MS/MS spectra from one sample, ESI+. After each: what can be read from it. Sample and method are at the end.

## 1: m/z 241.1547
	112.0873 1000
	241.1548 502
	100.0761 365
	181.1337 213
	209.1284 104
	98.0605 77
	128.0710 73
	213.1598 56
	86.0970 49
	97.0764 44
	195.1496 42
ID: Mass differences fit CH4O to 209.1284, C2H4O2 to 181.1337. Fragment formulas: 213.1598 C11H21N2O2+, 209.1284 C11H17N2O2+, 181.1337 C10H17N2O+, 128.0710 C6H10NO2+, 100.0761 C5H10NO+, 98.0605 C5H8NO+. Best ion formula, uncertain: C12H21N2O3+. Elutes at 49 s.

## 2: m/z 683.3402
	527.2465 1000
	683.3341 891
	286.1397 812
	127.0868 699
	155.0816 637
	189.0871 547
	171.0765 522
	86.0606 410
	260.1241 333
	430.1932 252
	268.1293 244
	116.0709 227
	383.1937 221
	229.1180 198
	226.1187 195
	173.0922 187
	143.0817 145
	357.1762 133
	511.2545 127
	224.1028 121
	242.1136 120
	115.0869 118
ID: Fragment formulas: 286.1397 C12H20N3O5+, 127.0868 C6H11N2O+. Likely formula C29H46N8O11 ([M+H]+, ion C29H47N8O11+). Confidence 0.82. Elutes at 65 s.

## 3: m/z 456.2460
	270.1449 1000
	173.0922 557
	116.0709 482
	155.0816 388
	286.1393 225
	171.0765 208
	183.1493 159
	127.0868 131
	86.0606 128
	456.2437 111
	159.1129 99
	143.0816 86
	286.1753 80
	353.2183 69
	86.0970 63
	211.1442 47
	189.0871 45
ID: Likely formula C20H33N5O7 ([M+H]+, ion C20H34N5O7+). A better scan would help confirm this. Confidence 0.92. Elutes at 79 s.

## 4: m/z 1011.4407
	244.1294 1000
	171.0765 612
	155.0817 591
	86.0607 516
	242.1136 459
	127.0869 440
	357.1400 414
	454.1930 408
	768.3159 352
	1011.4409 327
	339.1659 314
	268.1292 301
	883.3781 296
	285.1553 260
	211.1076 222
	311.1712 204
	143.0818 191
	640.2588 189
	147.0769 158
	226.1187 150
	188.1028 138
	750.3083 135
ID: By mass alone: 171.0765 C7H11N2O3+, 155.0817 C7H11N2O2+, 143.0818 C6H11N2O2+, 127.0869 C6H11N2O+, 86.0607 C4H8NO+. No confident formula. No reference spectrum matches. Elutes at 88 s.

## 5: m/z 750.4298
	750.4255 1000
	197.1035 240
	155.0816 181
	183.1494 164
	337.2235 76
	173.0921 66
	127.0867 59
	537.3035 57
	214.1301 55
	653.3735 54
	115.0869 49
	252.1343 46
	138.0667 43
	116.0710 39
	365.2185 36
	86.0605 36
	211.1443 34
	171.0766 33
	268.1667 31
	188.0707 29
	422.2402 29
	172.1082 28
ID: Peaks explained: 537.3035 C25H41N6O7+, 197.1035 C8H13N4O2+, 183.1494 C10H19N2O+, 173.0921 C7H13N2O3+, 155.0816 C7H11N2O2+, 127.0867 C6H11N2O+. Likely formula C33H55N11O9 ([M+H]+, ion C33H56N11O9+). Confidence 0.83. Elutes at 93 s.

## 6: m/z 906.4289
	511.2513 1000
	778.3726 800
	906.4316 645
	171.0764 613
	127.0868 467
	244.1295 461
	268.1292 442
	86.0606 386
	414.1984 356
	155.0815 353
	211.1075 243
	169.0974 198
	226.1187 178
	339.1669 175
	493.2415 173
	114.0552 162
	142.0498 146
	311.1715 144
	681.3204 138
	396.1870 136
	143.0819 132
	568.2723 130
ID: Best ion formula, uncertain: C39H60N11O14+. Confidence 0.52. Elutes at 93 s.

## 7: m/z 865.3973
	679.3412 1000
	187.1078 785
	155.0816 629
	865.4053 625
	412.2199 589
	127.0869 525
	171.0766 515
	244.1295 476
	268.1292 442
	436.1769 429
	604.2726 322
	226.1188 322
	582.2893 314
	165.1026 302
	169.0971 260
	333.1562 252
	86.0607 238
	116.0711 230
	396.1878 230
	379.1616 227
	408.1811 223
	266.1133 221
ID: By mass alone: 171.0766 C7H11N2O3+, 165.1026 C9H13N2O+, 155.0816 C7H11N2O2+, 127.0869 C6H11N2O+, 86.0607 C4H8NO+. No confident formula. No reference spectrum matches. Elutes at 101 s.

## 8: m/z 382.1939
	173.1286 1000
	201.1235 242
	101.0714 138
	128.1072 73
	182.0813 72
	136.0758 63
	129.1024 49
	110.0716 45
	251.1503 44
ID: By mass alone: 136.0758 C8H10NO+, 128.1072 C7H14NO+, 101.0714 C4H9N2O+. No confident formula. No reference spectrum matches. Elutes at 111 s.

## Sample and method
Organism or sample type: Alteromonas
Acquired on: Q Exactive
Method: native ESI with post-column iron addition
Genotype: wild type
Medium: iron-free medium
Extract: PPL SPE, acidified to pH 2
Dataset: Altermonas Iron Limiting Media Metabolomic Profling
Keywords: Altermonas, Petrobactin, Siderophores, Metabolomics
